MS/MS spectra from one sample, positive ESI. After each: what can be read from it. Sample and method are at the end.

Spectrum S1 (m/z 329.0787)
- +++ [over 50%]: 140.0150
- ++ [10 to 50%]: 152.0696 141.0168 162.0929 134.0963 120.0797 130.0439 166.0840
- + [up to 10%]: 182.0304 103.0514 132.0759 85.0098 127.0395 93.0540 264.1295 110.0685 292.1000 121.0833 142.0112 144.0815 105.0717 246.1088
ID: Small ions: 134.0963 C9H12N+, 120.0797 C8H10N+, 93.0540 C3H9O3+. tR 0.7 min.

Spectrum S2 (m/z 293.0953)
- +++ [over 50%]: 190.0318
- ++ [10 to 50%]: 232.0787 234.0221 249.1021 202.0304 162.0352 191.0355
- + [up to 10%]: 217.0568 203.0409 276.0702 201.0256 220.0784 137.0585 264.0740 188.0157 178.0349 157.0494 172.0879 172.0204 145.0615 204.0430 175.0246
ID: Tentative formulas, best first: C14H17N2O3S+ (53% of fragment height). If right, neutral C14H16N2O3S, [M+H]+. If C14H17N2O3S+: assigned ions: 234.0221 C11H8NO3S+, 232.0787 C13H14NOS+, 220.0784 C12H14NOS+, 202.0304 C11H8NOS+, 190.0318 C10H8NOS+, 137.0585 C8H9O2+. Losses from the precursor: C3H9N to 234.0221. tR 2.1 min.

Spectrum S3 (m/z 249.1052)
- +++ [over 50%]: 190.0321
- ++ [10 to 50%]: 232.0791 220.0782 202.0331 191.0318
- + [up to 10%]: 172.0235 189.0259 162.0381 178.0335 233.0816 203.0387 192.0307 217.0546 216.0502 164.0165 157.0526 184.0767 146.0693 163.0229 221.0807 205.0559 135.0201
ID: Assigned ions: 232.0791 C13H14NOS+, 220.0782 C12H14NOS+, 190.0321 C10H8NOS+. C13H17N2OS+; most likely C13H16N2OS as [M+H]+. No structure assigned. tR 2.6 min.

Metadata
Source: Homo sapiens
Acquired on: maXis
Material: plasma
Dataset: S aureus infection biomarkers
